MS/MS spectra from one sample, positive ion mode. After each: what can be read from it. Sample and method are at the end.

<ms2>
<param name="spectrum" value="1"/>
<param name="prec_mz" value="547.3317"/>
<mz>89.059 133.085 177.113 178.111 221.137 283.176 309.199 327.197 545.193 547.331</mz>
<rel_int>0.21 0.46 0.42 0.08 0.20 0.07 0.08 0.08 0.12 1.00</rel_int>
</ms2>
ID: [M+H]+ of C24H50O13; best candidate, uncertain: dodecaethylene glycol, OCCOCCOCCOCCOCCOCCOCCOCCOCCOCCOCCOCCO. Likely class: Organooxygen compounds. Confidence 0.60. tR 2.9 min.
Possible structures for C24H50O13 [M+H]+ (probability): dodecaethylene glycol, OCCOCCOCCOCCOCCOCCOCCOCCOCCOCCOCCOCCO (0.60); OCCOCCOCCOCCOCCOCCCCOCCOCCOCCOCCOCCOO (0.12); COC(COCCOCCOCCOCCOCCOCCOCCOCCOCCOCCO)OC (0.04); none of these (0.24)

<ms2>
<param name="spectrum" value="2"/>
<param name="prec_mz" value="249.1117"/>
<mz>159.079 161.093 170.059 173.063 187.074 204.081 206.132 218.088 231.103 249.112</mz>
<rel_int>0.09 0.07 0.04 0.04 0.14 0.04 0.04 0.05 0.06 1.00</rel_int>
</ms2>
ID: C14H17O4+; most likely C14H16O4 as [M+H]+. No structure assigned. tR 2.9 min.

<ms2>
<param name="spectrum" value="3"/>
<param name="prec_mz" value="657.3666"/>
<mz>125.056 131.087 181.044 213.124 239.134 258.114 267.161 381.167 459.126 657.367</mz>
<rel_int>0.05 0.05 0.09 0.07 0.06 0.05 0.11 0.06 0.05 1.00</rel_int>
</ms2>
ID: Best ion formula, uncertain: C28H58NaO15+. Another ion of the same compound would help confirm this. tR 2.9 min.

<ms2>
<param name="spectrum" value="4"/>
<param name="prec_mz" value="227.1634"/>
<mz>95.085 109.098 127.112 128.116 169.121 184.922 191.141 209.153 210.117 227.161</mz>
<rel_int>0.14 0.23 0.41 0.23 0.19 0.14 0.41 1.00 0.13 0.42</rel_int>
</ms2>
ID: Precursor loses H2O to 209.153, 2 H2O to 191.141. C13H23O3+; most likely C13H22O3 as [M+H]+. No structure assigned. Confidence 0.72. tR 2.9 min.

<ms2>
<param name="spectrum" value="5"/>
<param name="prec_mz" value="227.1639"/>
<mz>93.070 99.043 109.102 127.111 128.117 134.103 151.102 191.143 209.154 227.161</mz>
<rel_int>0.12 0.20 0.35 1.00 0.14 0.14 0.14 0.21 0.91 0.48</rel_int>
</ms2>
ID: Precursor loses H2O to 209.154, 2 H2O to 191.143. C13H23O3+; most likely C13H22O3 as [M+H]+. No structure assigned. This scan alone may not settle the call. Confidence 0.90. tR 3.0 min.

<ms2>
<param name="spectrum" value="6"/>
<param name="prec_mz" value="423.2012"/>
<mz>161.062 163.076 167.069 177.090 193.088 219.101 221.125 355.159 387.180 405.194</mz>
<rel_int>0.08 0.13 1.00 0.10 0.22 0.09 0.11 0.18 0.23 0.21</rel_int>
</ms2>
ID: Precursor loses 2 H2O to 387.180. C22H31O8+; most likely C22H30O8 as [M+H]+. No structure assigned. This scan alone may not settle the call. Confidence 0.75. tR 3.0 min.
Possible structures for C22H30O8 [M+H]+ (probability): 5,5'-Dimethoxysecoisolariciresinol, COc1cc(CC(CO)C(CO)Cc2cc(OC)c(O)c(OC)c2)cc(OC)c1O (0.31); 1,4-bis(3,4,5-trimethoxyphenyl)butane-1,4-diol, COc1cc(C(O)CCC(O)c2cc(OC)c(OC)c(OC)c2)cc(OC)c1OC (0.07); none of these (0.62)

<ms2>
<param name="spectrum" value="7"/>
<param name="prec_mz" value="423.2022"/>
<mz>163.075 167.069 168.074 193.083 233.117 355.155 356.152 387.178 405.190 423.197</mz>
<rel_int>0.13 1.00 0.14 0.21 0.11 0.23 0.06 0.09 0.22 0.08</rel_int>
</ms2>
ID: Precursor loses H2O to 405.190. [M+H]+ of C22H30O8; best candidate, uncertain: 5,5'-Dimethoxysecoisolariciresinol, COc1cc(CC(CO)C(CO)Cc2cc(OC)c(O)c(OC)c2)cc(OC)c1O. Likely class: Dibenzylbutane lignans. Confidence 0.56. tR 3.0 min.
Possible structures for C22H30O8 [M+H]+ (probability): 5,5'-Dimethoxysecoisolariciresinol, COc1cc(CC(CO)C(CO)Cc2cc(OC)c(O)c(OC)c2)cc(OC)c1O (0.56); none of these (0.44)

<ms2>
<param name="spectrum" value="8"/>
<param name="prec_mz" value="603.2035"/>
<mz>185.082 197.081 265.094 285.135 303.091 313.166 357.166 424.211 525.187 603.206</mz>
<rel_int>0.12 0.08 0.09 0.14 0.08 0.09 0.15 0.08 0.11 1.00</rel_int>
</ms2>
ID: Best ion formula, uncertain: C28H36NaO13+. Confidence 0.58. tR 3.0 min.

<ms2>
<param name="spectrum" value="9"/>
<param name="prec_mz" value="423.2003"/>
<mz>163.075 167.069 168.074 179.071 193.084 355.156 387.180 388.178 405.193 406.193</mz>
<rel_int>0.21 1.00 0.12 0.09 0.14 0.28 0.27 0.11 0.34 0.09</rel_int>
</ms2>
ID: Precursor loses 2 H2O to 387.180. [M+H]+ of C22H30O8; best candidate, uncertain: 5,5'-Dimethoxysecoisolariciresinol, COc1cc(CC(CO)C(CO)Cc2cc(OC)c(O)c(OC)c2)cc(OC)c1O. Likely class: Dibenzylbutane lignans. Confidence 0.57. tR 3.0 min.
Possible structures for C22H30O8 [M+H]+ (probability): 5,5'-Dimethoxysecoisolariciresinol, COc1cc(CC(CO)C(CO)Cc2cc(OC)c(O)c(OC)c2)cc(OC)c1O (0.57); none of these (0.43)

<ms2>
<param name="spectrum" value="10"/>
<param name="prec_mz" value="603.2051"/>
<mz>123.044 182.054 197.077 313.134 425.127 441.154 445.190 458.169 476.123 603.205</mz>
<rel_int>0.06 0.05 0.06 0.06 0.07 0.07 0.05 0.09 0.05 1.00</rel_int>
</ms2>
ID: Precursor loses C6H10O5 to 441.154. Best ion formula, uncertain: C28H36NaO13+. This scan alone may not settle the call. Confidence 0.81. tR 3.0 min.

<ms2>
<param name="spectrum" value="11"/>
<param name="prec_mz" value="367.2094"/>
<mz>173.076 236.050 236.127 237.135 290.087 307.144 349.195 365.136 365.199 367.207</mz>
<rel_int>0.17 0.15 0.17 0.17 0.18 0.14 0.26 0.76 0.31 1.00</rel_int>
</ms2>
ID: Best ion formula, uncertain: C18H32NaO6+. This scan alone may not settle the call. Some main peaks are unassigned, so the spectrum may be mixed. tR 3.0 min.

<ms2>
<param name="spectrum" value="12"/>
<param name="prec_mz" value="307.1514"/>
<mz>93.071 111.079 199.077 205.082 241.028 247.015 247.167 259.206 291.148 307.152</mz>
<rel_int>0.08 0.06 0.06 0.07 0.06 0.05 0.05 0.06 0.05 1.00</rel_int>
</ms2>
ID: Best ion formula, uncertain: C15H24NaO5+. This scan alone may not settle the call. tR 3.1 min.

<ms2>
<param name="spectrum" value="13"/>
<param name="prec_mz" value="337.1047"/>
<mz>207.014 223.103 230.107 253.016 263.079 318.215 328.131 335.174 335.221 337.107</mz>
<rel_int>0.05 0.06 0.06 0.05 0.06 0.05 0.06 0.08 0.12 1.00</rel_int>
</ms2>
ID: Best ion formula, uncertain: C18H18NaO5+. Another ion of the same compound would help confirm this. tR 3.1 min.

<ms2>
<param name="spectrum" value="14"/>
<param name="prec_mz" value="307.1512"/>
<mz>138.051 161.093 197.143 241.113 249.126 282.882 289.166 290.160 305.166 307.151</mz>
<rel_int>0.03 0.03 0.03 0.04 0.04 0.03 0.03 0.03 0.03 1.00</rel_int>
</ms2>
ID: Precursor loses C6H10O4 to 161.093. Best ion formula, uncertain: C15H24NaO5+. This scan alone may not settle the call. tR 3.1 min.

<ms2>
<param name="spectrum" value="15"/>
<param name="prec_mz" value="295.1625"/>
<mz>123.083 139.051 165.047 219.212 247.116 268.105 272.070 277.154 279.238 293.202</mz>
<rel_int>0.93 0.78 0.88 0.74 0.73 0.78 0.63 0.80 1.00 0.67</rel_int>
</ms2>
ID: Precursor loses H2O to 277.154. Best ion formula, uncertain: C15H23N2O4+. This scan alone may not settle the call. Some main peaks are unassigned, so the spectrum may be mixed. tR 3.1 min.

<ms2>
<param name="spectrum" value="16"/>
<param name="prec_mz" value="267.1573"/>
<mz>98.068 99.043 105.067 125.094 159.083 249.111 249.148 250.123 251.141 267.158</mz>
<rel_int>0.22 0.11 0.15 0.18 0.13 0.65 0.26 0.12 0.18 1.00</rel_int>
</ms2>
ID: Precursor loses H2O to 249.148. Composition C15H23O4+; not identified further. This scan alone may not settle the call. tR 3.2 min.

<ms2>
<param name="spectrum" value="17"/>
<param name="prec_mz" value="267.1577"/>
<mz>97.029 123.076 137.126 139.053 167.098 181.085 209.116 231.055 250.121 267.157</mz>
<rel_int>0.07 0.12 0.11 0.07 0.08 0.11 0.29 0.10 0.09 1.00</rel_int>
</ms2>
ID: Composition C15H23O4+; not identified further. This scan alone may not settle the call. tR 3.2 min.

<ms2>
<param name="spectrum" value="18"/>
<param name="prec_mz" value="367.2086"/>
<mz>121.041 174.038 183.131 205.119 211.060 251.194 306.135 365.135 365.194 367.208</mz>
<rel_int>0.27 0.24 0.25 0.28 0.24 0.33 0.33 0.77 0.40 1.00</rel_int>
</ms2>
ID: Best ion formula, uncertain: C18H32NaO6+. This scan alone may not settle the call. Some main peaks are unassigned, so the spectrum may be mixed. tR 3.2 min.

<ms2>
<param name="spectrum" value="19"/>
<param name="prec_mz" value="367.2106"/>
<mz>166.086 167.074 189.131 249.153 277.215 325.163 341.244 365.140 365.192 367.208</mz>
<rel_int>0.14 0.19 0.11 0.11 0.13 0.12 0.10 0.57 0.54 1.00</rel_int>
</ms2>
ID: Precursor loses C3H6 to 325.163. tR 3.2 min.

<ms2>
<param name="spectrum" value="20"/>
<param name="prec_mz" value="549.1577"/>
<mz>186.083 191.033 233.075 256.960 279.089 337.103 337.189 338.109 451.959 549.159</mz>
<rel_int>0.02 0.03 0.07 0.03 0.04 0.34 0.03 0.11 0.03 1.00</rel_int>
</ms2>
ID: Best ion formula, uncertain: C24H30NaO13+. This scan alone may not settle the call. Confidence 0.79. tR 3.3 min.

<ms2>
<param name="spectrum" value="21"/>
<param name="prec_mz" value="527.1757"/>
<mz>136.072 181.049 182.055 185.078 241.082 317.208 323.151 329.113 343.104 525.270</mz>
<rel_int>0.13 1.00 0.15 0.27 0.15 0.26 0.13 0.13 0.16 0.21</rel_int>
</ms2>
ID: Best ion formula, uncertain: C24H31O13+. Confidence 0.84. tR 3.3 min.
Possible structures for C24H30O13 [M+H]+ (probability): COc1cc(C(=O)OCC2OC(Oc3cc(OC)c(OC)c(OC)c3)C(O)C(O)C2O)cc(OC)c1O (0.10); none of these (0.90)

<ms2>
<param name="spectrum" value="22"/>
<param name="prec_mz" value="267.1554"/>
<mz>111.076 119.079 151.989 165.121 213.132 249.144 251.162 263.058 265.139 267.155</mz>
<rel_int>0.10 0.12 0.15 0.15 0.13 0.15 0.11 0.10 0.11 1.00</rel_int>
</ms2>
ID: Precursor loses H2O to 249.144. Composition C13H24NaO4+; not identified further. This scan alone may not settle the call. tR 3.4 min.

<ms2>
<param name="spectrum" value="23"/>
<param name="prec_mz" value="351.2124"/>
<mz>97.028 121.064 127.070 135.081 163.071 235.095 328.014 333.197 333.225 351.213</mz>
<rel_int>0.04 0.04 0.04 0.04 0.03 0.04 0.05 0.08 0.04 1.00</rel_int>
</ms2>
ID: Best ion formula, uncertain: C18H32NaO5+. Another ion of the same compound would help confirm this. tR 3.4 min.

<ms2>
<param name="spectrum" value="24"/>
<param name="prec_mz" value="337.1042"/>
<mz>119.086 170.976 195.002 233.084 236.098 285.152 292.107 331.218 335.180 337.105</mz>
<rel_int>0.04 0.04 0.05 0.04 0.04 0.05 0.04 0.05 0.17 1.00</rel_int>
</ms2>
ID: Best ion formula, uncertain: C18H18NaO5+. Another ion of the same compound would help confirm this. tR 3.4 min.

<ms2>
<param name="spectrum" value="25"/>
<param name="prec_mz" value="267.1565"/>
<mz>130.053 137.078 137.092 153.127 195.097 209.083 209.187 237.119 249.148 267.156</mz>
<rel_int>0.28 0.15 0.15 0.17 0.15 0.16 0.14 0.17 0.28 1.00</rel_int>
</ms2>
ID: Composition C15H23O4+; not identified further. This scan alone may not settle the call. tR 3.4 min.

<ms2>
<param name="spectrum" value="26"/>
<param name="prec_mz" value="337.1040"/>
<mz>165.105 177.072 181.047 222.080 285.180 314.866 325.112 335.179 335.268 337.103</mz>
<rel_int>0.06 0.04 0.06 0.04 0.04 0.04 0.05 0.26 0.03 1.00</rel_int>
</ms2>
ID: Composition C18H18NaO5+; not identified further. Another ion of the same compound would help confirm this. tR 3.4 min.

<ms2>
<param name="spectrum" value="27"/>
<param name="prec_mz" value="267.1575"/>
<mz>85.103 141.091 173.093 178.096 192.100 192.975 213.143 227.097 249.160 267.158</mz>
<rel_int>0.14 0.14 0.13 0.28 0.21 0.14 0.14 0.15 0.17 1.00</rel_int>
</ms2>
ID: Composition C15H23O4+; not identified further. This scan alone may not settle the call. Some main peaks are unassigned, so the spectrum may be mixed. tR 3.5 min.

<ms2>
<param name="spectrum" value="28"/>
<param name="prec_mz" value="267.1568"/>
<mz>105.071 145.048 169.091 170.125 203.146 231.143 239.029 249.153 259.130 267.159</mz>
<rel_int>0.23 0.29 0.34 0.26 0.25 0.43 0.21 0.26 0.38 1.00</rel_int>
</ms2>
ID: Composition C15H23O4+; not identified further. This scan alone may not settle the call. Some main peaks are unassigned, so the spectrum may be mixed. tR 3.5 min.

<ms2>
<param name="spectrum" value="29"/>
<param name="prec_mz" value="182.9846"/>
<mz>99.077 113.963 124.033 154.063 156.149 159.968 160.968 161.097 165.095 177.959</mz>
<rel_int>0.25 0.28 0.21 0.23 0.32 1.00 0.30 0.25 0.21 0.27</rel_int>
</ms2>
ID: Reads as inorganic or metal-containing ion. This scan alone may not settle the call. Confidence 0.78. tR 3.5 min.

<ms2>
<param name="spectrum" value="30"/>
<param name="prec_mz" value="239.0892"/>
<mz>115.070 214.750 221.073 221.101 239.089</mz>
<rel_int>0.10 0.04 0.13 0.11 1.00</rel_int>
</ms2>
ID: Best ion formula, uncertain: C10H16NaO5+. Another ion of the same compound would help confirm this. tR 3.5 min.

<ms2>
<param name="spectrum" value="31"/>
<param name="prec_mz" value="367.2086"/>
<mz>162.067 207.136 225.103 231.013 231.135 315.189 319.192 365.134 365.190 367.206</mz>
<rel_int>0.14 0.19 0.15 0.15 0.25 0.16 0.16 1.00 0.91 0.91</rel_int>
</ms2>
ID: Best ion formula, uncertain: C18H32NaO6+. This scan alone may not settle the call. tR 3.5 min.

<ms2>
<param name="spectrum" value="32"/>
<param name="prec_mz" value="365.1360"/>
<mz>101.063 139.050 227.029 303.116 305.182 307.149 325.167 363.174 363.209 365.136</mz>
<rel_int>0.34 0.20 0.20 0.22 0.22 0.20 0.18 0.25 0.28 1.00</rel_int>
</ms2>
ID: Best ion formula, uncertain: C20H22NaO5+. Another ion of the same compound would help confirm this. Some main peaks are unassigned, so the spectrum may be mixed. tR 3.5 min.

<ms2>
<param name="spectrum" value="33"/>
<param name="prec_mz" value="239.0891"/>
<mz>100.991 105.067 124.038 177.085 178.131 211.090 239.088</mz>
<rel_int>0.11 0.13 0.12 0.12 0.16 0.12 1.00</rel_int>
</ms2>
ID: Best ion formula, uncertain: C10H16NaO5+. Another ion of the same compound would help confirm this. tR 3.5 min.

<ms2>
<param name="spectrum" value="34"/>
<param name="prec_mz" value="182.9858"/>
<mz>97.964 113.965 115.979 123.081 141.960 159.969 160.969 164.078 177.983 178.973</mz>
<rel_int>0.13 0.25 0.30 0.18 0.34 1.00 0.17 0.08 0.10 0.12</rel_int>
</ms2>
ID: Reads as inorganic or metal-containing ion. Confidence 0.80. tR 3.5 min.

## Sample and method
Organism or sample type: Homo sapiens
Instrument: maXis
Preparation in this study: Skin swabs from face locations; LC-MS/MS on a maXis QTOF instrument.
Time: end of washout, week 4
Material: facial skin swab
Treatment: no cleanser (washout, water only)
Project: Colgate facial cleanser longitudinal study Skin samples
